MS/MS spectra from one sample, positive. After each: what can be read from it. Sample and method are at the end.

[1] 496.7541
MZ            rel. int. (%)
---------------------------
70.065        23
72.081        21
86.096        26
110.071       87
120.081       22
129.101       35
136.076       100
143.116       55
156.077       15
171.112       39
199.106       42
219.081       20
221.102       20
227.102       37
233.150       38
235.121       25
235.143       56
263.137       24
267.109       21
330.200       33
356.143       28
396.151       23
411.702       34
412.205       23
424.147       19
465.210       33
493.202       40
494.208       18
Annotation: Small ions: 86.096 C5H12N+, 72.081 C4H10N+, 70.065 C4H8N+. Possible markers: 86.096 (leucine or isoleucine immonium), 70.065 (proline immonium). No confident formula. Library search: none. Retention time: 201 s.

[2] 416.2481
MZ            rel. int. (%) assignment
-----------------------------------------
70.066        27            C4H8N+
72.082        52            C4H10N+
84.082        24            C5H10N+
86.096        48            C5H12N+
110.071       30            C5H8N3+
115.049       11            C4H7N2O2+
120.080       30
129.102       78
132.101       61            C6H14NO2+
136.074       26            C8H10NO+
141.101       19            C7H13N2O+
143.116       50
155.080       14
156.076       24            C6H10N3O2+
157.131       18
159.112       14            C7H15N2O2+
171.112       30            C8H15N2O2+
183.114       13            C9H15N2O2+
186.123       38            C8H16N3O2+
189.123       13            C8H17N2O3+
199.105       12
199.180       13            C11H23N2O+
200.138       12            C9H18N3O2+
203.139       49            C9H19N2O3+
214.118       100           C9H16N3O3+
226.115       13            C5H16N5O5+
257.160       11            C11H21N4O3+
285.155       14            C12H21N4O4+
Annotation: Tentative composition C18H34N5O6+. Retention time: 201 s.

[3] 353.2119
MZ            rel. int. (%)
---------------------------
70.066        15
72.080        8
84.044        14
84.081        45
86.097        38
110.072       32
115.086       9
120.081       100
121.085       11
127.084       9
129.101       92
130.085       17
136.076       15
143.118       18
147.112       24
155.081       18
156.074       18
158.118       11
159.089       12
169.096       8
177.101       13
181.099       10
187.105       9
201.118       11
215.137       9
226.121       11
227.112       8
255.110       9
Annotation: Small ions: 115.086 C5H11N2O+, 86.097 C5H12N+, 84.081 C5H10N+, 72.080 C4H10N+, 70.066 C4H8N+. Possible markers: 86.097 (leucine or isoleucine immonium), 84.081 (lysine or pipecolate immonium), 70.066 (proline immonium). No confident formula. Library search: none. Retention time: 202 s.

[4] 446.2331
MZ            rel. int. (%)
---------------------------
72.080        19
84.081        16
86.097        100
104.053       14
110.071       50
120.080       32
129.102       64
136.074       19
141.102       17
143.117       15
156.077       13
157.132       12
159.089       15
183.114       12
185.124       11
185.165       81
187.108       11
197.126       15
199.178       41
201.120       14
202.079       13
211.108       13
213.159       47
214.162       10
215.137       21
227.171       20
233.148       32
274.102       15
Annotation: Small ions: 86.097 C5H12N+, 84.081 C5H10N+, 72.080 C4H10N+. Possible markers: 86.097 (leucine or isoleucine immonium), 84.081 (lysine or pipecolate immonium). No confident formula. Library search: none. Retention time: 203 s.

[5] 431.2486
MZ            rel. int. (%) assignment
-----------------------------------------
70.066        23            C4H8N+
84.082        30            C5H10N+
86.096        85            C5H12N+
101.070       17            C4H9N2O+
110.071       49            C5H8N3+
116.070       22            C5H10NO2+
120.080       79
129.101       98
136.075       85            C8H10NO+
143.117       61            C7H15N2O+
158.082       22            C7H12NO3+
169.134       21            C9H17N2O+
171.111       43            C8H15N2O2+
171.148       28            C9H19N2O+
173.126       42            C8H17N2O2+
176.091       27            C7H14NO4+
183.111       22            C9H15N2O2+
188.068       18
192.105       16
197.104       16
199.144       19            C10H19N2O2+
201.122       50            C9H17N2O3+
225.097       40
229.117       17            C10H17N2O4+
237.123       100           C12H17N2O3+
238.125       19
240.132       16            C11H18N3O3+
261.144       17            C11H21N2O5+
Annotation: C19H35N4O7+; most likely C19H34N4O7 as [M+H]+. No structure assigned. This scan alone may not settle the call. Retention time: 206 s.

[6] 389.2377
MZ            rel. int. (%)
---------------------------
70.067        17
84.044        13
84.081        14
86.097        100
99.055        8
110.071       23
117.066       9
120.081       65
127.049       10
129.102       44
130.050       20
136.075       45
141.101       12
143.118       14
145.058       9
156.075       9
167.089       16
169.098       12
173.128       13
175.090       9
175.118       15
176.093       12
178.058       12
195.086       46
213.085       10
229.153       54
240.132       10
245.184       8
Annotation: Small ions: 86.097 C5H12N+, 84.081 C5H10N+. Possible markers: 86.097 (leucine or isoleucine immonium). No confident formula. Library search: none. Retention time: 208 s.

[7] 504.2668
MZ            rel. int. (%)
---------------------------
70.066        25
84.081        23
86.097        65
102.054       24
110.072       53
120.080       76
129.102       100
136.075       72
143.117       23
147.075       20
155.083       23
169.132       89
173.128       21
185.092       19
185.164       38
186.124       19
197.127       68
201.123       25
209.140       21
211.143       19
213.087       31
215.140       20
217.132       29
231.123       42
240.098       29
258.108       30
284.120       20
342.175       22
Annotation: Small ions: 102.054 C4H8NO2+, 86.097 C5H12N+, 84.081 C5H10N+, 70.066 C4H8N+. Possible markers: 86.097 (leucine or isoleucine immonium), 84.081 (lysine or pipecolate immonium), 70.066 (proline immonium). No confident formula. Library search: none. Retention time: 209 s.

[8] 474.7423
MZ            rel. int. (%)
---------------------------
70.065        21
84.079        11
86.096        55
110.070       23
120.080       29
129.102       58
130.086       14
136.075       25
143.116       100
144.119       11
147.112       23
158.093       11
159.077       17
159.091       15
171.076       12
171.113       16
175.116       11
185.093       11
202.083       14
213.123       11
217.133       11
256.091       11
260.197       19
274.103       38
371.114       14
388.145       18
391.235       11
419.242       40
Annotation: Small ions: 86.096 C5H12N+, 84.079 C5H10N+, 70.065 C4H8N+. Possible markers: 86.096 (leucine or isoleucine immonium), 70.065 (proline immonium). No confident formula. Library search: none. Retention time: 210 s.

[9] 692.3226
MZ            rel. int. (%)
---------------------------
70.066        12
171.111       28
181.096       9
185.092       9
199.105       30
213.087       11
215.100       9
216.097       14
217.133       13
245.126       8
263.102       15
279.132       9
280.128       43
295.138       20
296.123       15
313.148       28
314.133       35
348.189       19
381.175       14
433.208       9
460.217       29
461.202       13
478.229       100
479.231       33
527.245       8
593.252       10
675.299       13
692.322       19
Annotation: Mass differences fit NH3 to 675.299. Small ions: 70.066 C4H8N+. Formula candidates: C30H50N3O15+ (score 0.22, explains 100%). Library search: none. Retention time: 210 s.

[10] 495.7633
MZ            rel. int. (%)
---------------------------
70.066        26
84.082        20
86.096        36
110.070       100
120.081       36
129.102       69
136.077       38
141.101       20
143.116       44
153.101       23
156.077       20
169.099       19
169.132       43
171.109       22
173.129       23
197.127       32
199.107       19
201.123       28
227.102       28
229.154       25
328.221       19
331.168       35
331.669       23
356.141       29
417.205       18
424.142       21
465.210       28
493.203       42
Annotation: Small ions: 86.096 C5H12N+, 84.082 C5H10N+, 70.066 C4H8N+. Possible markers: 86.096 (leucine or isoleucine immonium), 84.082 (lysine or pipecolate immonium), 70.066 (proline immonium). No confident formula. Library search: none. Retention time: 211 s.

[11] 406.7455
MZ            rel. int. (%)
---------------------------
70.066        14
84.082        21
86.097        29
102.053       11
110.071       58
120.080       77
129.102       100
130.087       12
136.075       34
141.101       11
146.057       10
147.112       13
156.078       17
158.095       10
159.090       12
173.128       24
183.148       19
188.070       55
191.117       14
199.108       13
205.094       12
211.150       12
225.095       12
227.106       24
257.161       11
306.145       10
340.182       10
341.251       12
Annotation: Small ions: 102.053 C4H8NO2+, 86.097 C5H12N+, 84.082 C5H10N+, 70.066 C4H8N+. Possible markers: 86.097 (leucine or isoleucine immonium), 84.082 (lysine or pipecolate immonium). No confident formula. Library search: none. Retention time: 211 s.

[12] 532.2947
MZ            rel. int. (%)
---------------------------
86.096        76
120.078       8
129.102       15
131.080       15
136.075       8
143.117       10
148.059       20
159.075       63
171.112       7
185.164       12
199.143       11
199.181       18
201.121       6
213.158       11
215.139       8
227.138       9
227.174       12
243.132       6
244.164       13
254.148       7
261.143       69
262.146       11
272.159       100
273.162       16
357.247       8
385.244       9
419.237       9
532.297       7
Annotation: Small ions: 131.080 C5H11N2O2+, 86.096 C5H12N+. Possible markers: 86.096 (leucine or isoleucine immonium). No confident formula. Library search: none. Retention time: 211 s.

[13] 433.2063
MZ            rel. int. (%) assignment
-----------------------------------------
72.081        11            C4H10N+
84.044        4             C4H6NO+
86.096        15            C5H12N+
102.054       14            C4H8NO2+
110.071       3
120.080       11
129.102       9
130.065       12            C9H8N+
132.079       6             C9H10N+
136.074       7
141.101       3
143.117       4             C7H15N2O+
146.059       13            C9H8NO+
159.090       17            C10H11N2+
187.082       5             C6H11N4O3+
188.069       100           C11H10NO2+
189.073       13
201.122       41            C9H17N2O3+
202.125       5
205.096       28            C11H13N2O2+
206.098       4
229.117       12            C10H17N2O4+
270.123       20            C15H16N3O2+
271.127       4
298.116       5             C16H16N3O3+
316.127       25            C16H18N3O4+
317.132       6
334.137       3
Annotation: [M+H]+ of C21H28N4O6; a weak lead is CC(C)C(N)C(=O)NC(Cc1c[nH]c2ccccc12)C(=O)NC(CCC(=O)O)C(=O)O or something close to it. Retention time: 212 s.

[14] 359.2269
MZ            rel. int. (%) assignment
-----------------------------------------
70.066        11            C4H8N+
84.081        17            C5H10N+
86.097        74            C5H12N+
87.099        8
88.040        13            C3H6NO2+
110.071       37            C5H8N3+
120.081       43
129.102       61
130.104       12
132.100       12
136.076       15            C8H10NO+
141.102       38            C7H13N2O+
146.062       8
148.097       10            C6H14NO3+
155.116       23            C8H15N2O+
156.078       12
156.101       31            C8H14NO2+
158.082       11            C7H12NO3+
159.091       11            C10H11N2+
166.086       9             C9H12NO2+
183.113       26            C9H15N2O2+
185.094       8
200.137       30            C9H18N3O2+
201.124       100           C9H17N2O3+
202.122       17            C13H16NO+
213.123       8             C10H17N2O3+
215.136       26            C10H19N2O3+
263.137       8             C14H19N2O3+
Annotation: [M+H]+ of C16H30N4O5; a weak lead is Asn-Ile-Leu, CCC(C)C(NC(=O)C(N)CC(N)=O)C(=O)NC(CC(C)C)C(=O)O or something close to it. Retention time: 213 s.

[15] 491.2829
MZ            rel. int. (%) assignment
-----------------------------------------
70.066        15            C4H8N+
86.096        61            C5H12N+
110.072       15            C5H8N3+
116.071       32            C5H10NO2+
120.081       36
129.101       66
136.074       83            C8H10NO+
155.080       24            C7H11N2O2+
157.097       13            C7H13N2O2+
159.090       19            C10H11N2+
169.131       30            C9H17N2O+
173.092       17            C7H13N2O3+
173.127       17            C8H17N2O2+
175.142       19            C8H19N2O2+
176.091       16            C7H14NO4+
185.095       12            C13H13O+
185.164       48            C10H21N2O+
197.126       14
201.122       100           C9H17N2O3+
213.158       20            C11H21N2O2+
216.099       13
226.155       18            C11H20N3O2+
229.116       21
263.138       22            C14H19N2O3+
279.132       31
299.133       13            C12H19N4O5+
335.197       18
482.245       21
Annotation: C25H39N4O6+; most likely C25H38N4O6 as [M+H]+. No structure assigned. This scan alone may not settle the call. Retention time: 214 s.

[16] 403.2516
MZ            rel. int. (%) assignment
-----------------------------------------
70.066        7             C4H8N+
84.080        27            C5H10N+
86.096        25            C5H12N+
102.054       7             C4H8NO2+
110.071       7             C5H8N3+
120.080       12
129.101       100
130.103       8
141.103       5             C7H13N2O+
143.116       11            C7H15N2O+
181.133       13            C10H17N2O+
183.149       21            C10H19N2O+
186.122       24            C8H16N3O2+
196.106       13            C9H14N3O2+
197.163       16            C11H21N2O+
199.104       7             C4H15N4O5+
200.175       8             C10H22N3O+
211.143       7             C11H19N2O2+
227.102       17            C10H15N2O4+
228.170       7             C11H22N3O2+
265.123       5
266.113       8
282.154       6
283.138       19
313.260       7             C16H33N4O2+
323.243       11
340.184       6             C16H26N3O5+
341.253       24            C17H33N4O3+
Annotation: C18H35N4O6+; most likely C18H34N4O6 as [M+H]+. No structure assigned. This scan alone may not settle the call. Retention time: 216 s.

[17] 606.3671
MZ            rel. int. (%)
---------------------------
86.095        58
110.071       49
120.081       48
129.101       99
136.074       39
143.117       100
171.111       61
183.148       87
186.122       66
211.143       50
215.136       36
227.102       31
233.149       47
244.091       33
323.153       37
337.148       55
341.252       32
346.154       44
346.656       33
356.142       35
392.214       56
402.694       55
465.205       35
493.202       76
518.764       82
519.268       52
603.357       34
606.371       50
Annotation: Small ions: 86.095 C5H12N+. Possible markers: 86.095 (leucine or isoleucine immonium). No confident formula. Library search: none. Retention time: 218 s.

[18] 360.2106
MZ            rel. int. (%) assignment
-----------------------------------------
84.081        3
86.096        26            C5H12N+
88.039        4             C3H6NO2+
98.023        2
99.055        2
100.038       3
110.070       3
120.079       4
129.101       7
132.079       5             C9H10N+
132.100       5             C6H14NO2+
138.090       4
141.101       19            C7H13N2O+
142.087       2
155.117       3
156.101       24            C8H14NO2+
157.102       2
159.090       10            C10H11N2+
166.085       4
170.056       4
183.111       11            C9H15N2O2+
184.096       7             C9H14NO3+
185.103       2
187.085       4
201.122       100           C9H17N2O3+
202.124       10
230.127       4
245.184       2
Annotation: [M+H]+ of C16H29N3O6; a weak lead is Asp-Leu-Ile, CCC(C)C(NC(=O)C(CC(C)C)NC(=O)C(N)CC(=O)O)C(=O)O or something close to it. Likely class: Polypeptides. Retention time: 219 s.
Chance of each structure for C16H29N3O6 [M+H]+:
  Asp-Ile-Ile, CCC(C)C(NC(=O)C(NC(=O)C(N)CC(=O)O)C(C)CC)C(=O)O 0.11
  Asp-Leu-Ile, CCC(C)C(NC(=O)C(CC(C)C)NC(=O)C(N)CC(=O)O)C(=O)O 0.08
  Asp-Leu-Leu, CC(C)CC(NC(=O)C(CC(C)C)NC(=O)C(N)CC(=O)O)C(=O)O 0.07
  Asp-Ile-Leu, CCC(C)C(NC(=O)C(N)CC(=O)O)C(=O)NC(CC(C)C)C(=O)O 0.07
  something else 0.67

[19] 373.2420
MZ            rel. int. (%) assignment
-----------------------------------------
70.065        4             C4H8N+
84.081        9             C5H10N+
86.096        100           C5H12N+
87.097        4
101.070       11            C4H9N2O+
110.070       7             C5H8N3+
120.079       18
126.054       4             C6H8NO2+
129.065       17            C5H9N2O2+
129.101       18
132.101       15            C6H14NO2+
141.099       4
143.116       58            C7H15N2O+
144.120       6
158.098       7
166.086       3
169.098       4
171.112       14            C8H15N2O2+
175.118       4
185.092       3
189.089       3
197.126       5
213.086       6             C9H13N2O4+
215.138       5             C10H19N2O3+
242.149       6             C11H20N3O3+
243.130       3
245.185       13            C12H25N2O3+
272.168       3
Annotation: C17H33N4O5+; most likely C17H32N4O5 as [M+H]+. No structure assigned. Retention time: 219 s.

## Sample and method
Source given for the study: food metagenome
Mass spectrometer: maXis
Preparation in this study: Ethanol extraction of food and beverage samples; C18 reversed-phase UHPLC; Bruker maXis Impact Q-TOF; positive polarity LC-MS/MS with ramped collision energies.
Extract: ethanol
Method: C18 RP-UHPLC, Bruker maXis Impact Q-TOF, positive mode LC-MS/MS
Material: food and beverage
Data set: Global Foodomics dataset 3500
Keywords: food
